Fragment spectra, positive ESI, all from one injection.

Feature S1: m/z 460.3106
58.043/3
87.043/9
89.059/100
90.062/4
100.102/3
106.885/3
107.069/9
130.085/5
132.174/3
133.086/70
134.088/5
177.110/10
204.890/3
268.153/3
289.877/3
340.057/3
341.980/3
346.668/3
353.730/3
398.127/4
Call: Ion C20H46NO10+, likely [M+NH4]+ of C20H42O10; structure open. Likely class: Organooxygen compounds. This scan alone may not settle the call. RT 2.9 min.
Chance of each structure for C20H42O10 [M+NH4]+: PEG-10EO, CCOCCOCCOCCOCCOCCOCCOCCOCCOCCO: 0.44 | something else: 0.56
Peak assignments: 133.086 C6H13O3+ | 89.059 C4H9O2+ | 87.043 C4H7O2+

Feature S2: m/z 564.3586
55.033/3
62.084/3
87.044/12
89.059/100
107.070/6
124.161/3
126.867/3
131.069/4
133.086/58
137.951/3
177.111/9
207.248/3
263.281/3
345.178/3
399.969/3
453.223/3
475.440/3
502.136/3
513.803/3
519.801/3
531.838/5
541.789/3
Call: Ion formula probably C24H54NO13+. This ion alone may not settle the call. RT 6.6 min.
Peak assignments: 133.086 C6H13O3+ | 107.070 C4H11O3+ | 89.059 C4H9O2+ | 87.044 C4H7O2+

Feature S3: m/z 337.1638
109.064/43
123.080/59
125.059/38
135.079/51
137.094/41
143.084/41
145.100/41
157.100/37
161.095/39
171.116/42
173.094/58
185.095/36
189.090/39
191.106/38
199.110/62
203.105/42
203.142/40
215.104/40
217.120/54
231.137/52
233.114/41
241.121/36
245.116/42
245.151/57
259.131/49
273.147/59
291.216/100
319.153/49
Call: Composition C18H25O6+; not identified further. RT 10.7 min.
Peak assignments: 319.153 C18H23O5+ | 273.147 C17H21O3+ | 259.131 C16H19O3+ | 245.116 C15H17O3+ | 231.137 C15H19O2+ | 203.142 C14H19O+ | 203.105 C13H15O2+ | 191.106 C12H15O2+ | 189.090 C12H13O2+ | 185.095 C13H13O+ | 171.116 C13H15+ | 161.095 C11H13O+ | 157.100 C12H13+ | 135.079 C9H11O+ | 125.059 C7H9O2+ | 123.080 C8H11O+ | 109.064 C7H9O+

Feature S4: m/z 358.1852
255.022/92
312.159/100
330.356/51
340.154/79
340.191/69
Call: Ion formula probably C17H28NO7+. This ion alone may not settle the call. RT 10.9 min.

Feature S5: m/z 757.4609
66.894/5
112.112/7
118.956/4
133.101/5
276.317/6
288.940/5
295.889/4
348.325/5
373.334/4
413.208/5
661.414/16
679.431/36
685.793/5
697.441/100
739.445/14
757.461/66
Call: Ion C42H65N2O10+, likely [M+H]+ of C42H64N2O10; structure open. RT 12.1 min.
Chance of each structure for C42H64N2O10 [M+H]+: CNCCNCC1(O)C2OC(=O)C=C2C2C(CC3(O)C2(C)CCC2C3(O)CC3CC(C(C)C4CCCC4)CCC4C(O)CCC2(C=O)C34OC(C)=O)C1O (in silico): 0.05 | CNCCNCC1(O)C2OC(=O)C=C2C2C(CC3(OC(C)=O)C2(C)CCC2C3(O)CC3CC(C(C)C4CCCC4)CCC4C(O)CCC2(C=O)C34O)C1O (in silico): 0.03 | CNCCNCC1(O)C2OC(=O)C=C2C2C(CC3(O)C2(C)CCC2C3(O)CC3CC(C(C)C4CCCC4)CCC4C(OC(C)=O)CCC2(C=O)C34O)C1O (in silico): 0.03 | something else: 0.89
Peak assignments: 757.461 precursor | 697.441 C40H61N2O8+ | 679.431 C40H59N2O7+ | 661.414 C37H59NO9+• | 348.325 C23H42NO+ | 133.101 C10H13+ | 112.112 C7H14N+

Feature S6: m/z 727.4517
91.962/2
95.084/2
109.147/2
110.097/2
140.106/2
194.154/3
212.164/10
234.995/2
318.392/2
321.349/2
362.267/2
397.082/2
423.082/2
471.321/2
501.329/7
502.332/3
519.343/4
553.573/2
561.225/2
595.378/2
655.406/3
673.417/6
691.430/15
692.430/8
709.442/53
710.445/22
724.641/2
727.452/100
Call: Ion C41H63N2O9+, likely [M+H]+ of C41H62N2O9; structure open. RT 12.8 min.
Peak assignments: 727.452 precursor | 709.442 C41H61N2O8+ | 691.430 C41H59N2O7+ | 519.343 C29H47N2O6+ | 362.267 C22H36NO3+ | 212.164 C12H22NO2+ | 194.154 C12H20NO+

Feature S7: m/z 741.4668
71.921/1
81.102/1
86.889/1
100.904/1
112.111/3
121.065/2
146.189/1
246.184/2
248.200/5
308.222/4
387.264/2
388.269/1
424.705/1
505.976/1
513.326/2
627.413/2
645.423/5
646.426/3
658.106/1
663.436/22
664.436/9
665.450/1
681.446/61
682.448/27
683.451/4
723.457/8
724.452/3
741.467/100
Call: Mass differences fit H2O to 723.457, C2H4O2 to 681.446. RT 13.3 min.

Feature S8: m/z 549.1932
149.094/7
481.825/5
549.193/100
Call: Composition C25H34NaO12+; not identified further. This scan alone may not settle the call. RT 13.3 min.

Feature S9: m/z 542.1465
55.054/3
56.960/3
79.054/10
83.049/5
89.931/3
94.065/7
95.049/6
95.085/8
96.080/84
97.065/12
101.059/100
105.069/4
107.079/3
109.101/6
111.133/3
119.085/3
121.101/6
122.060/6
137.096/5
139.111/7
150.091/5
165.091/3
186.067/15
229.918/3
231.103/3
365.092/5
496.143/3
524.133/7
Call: Ranked ion formulas (unconfirmed): C27H28NO9S+ (93% of fragment height); C18H28N3O16+ (97% of fragment height). If right, neutral C27H27NO9S, [M+H]+. Assuming C27H28NO9S+: peaks explained: 150.091 C9H12NO+, 139.111 C9H15O+, 137.096 C9H13O+, 122.060 C7H8NO+, 121.101 C9H13+, 109.101 C8H13+, 105.069 C8H9+, 101.059 C5H9O2+, 97.065 C6H9O+, 96.080 C6H10N+, 95.085 C7H11+, 95.049 C6H7O+, 94.065 C6H8N+, 83.049 C5H7O+, 79.054 C6H7+. RT 15.9 min.

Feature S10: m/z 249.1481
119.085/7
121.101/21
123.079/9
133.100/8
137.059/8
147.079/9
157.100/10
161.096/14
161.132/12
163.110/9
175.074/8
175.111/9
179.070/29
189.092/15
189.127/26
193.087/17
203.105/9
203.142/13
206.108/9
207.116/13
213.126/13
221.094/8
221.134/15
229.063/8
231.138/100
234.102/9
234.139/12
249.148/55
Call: Ion C15H21O3+, likely [M+H]+ of C15H20O3; structure open. RT 16.3 min.
Peak assignments: 249.148 precursor | 231.138 C15H19O2+ | 213.126 C15H17O+ | 203.142 C14H19O+ | 203.105 C13H15O2+ | 189.127 C13H17O+ | 179.070 C10H11O3+ | 175.111 C12H15O+ | 175.074 C11H11O2+ | 163.110 C11H15O+ | 161.132 C12H17+ | 161.096 C11H13O+ | 157.100 C12H13+ | 147.079 C10H11O+ | 137.059 C8H9O2+ | 133.100 C10H13+ | 123.079 C8H11O+ | 121.101 C9H13+ | 119.085 C9H11+

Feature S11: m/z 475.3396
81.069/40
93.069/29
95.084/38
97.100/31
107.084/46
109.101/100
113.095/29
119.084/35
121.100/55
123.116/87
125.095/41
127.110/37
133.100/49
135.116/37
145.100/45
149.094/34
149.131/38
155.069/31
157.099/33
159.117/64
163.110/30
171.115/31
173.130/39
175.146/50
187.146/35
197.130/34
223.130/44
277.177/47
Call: By mass alone: 159.117 C12H15+, 123.116 C9H15+, 109.101 C8H13+. RT 17.5 min.

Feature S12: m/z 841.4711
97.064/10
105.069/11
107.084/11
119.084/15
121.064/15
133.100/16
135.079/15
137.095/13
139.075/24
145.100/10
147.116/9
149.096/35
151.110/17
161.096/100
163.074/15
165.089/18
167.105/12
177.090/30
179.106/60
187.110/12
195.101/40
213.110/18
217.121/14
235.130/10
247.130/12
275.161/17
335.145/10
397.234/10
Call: Likely pectenotoxin 2, CC1=CC(C)CC2(C)CCC(O2)C23CCC(C)(CC(O2)C2OC(C)(CC2=O)C(O)C2CCC4(CCCC(O4)C(C)C(=O)OC4CC(C5(O)OCCC(C)C5O)OC4C=C1)O2)O3 or a close isomer (C47H70O14, [M+H-H2O]+). RT 19.6 min.
Chance of each structure for C47H70O14 [M+H-H2O]+: pectenotoxin 2, CC1=CC(C)CC2(C)CCC(O2)C23CCC(C)(CC(O2)C2OC(C)(CC2=O)C(O)C2CCC4(CCCC(O4)C(C)C(=O)OC4CC(C5(O)OCCC(C)C5O)OC4C=C1)O2)O3: 0.18 | something else: 0.82
Peak assignments: 217.121 C14H17O2+ | 195.101 C11H15O3+ | 179.106 C11H15O2+ | 177.090 C11H13O2+ | 163.074 C10H11O2+ | 161.096 C11H13O+ | 149.096 C10H13O+ | 147.116 C11H15+ | 145.100 C11H13+ | 139.075 C8H11O2+ | 121.064 C8H9O+ | 119.084 C9H11+ | 105.069 C8H9+ | 97.064 C6H9O+

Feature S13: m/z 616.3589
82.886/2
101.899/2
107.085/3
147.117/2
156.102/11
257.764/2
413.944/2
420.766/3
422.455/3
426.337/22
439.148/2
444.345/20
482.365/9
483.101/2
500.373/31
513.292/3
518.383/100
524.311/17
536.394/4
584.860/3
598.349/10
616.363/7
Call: Mass differences fit H3PO4 to 518.383. By mass alone: 156.102 C8H14NO2+. RT 19.7 min.

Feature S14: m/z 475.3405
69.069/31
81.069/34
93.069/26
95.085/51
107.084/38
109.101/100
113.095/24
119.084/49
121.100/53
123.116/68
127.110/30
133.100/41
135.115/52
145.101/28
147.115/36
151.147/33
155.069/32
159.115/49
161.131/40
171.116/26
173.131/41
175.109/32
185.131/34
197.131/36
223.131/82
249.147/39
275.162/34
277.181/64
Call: Ion formula probably C29H47O5+. This spectrum alone may not be enough to confirm it. RT 19.8 min.
Peak assignments: 249.147 C15H21O3+ | 197.131 C15H17+ | 171.116 C13H15+ | 159.115 C12H15+ | 151.147 C11H19+ | 145.101 C11H13+ | 123.116 C9H15+ | 121.100 C9H13+ | 119.084 C9H11+ | 113.095 C7H13O+ | 109.101 C8H13+ | 107.084 C8H11+ | 95.085 C7H11+ | 81.069 C6H9+ | 69.069 C5H9+

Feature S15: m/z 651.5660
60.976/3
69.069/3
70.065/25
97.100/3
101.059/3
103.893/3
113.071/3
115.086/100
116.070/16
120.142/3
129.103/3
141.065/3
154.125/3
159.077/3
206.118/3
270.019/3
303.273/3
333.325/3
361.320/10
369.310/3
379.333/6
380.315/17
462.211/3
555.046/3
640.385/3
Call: Tentatively CCCCCCCCC=CCCCCCCCCCCCC(=O)OC(CCCCC)CCCCCC(=O)NC(CCCN)C(=O)O or a related isomer (C39H74N2O5, [M+H]+). Likely class: Carboxylic acids and derivatives. RT 20.9 min.
Peak assignments: 380.315 C23H42NO3+ | 379.333 C23H43N2O2+ | 361.320 C23H41N2O+ | 116.070 C5H10NO2+ | 115.086 C5H11N2O+ | 70.065 C4H8N+

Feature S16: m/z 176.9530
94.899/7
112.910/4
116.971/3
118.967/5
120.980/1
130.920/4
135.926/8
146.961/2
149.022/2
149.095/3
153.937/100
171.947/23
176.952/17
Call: Reads as inorganic or metal-containing ion. RT 25.0 min.

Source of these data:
Source given for the study: environmental samples
Mass spectrometer: Q Exactive
Preparation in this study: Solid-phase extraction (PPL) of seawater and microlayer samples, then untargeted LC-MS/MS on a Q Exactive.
Material: dissolved organic matter
Setting: seaspray mesocosm
Extract: solid-phase extraction (PPL)
Study: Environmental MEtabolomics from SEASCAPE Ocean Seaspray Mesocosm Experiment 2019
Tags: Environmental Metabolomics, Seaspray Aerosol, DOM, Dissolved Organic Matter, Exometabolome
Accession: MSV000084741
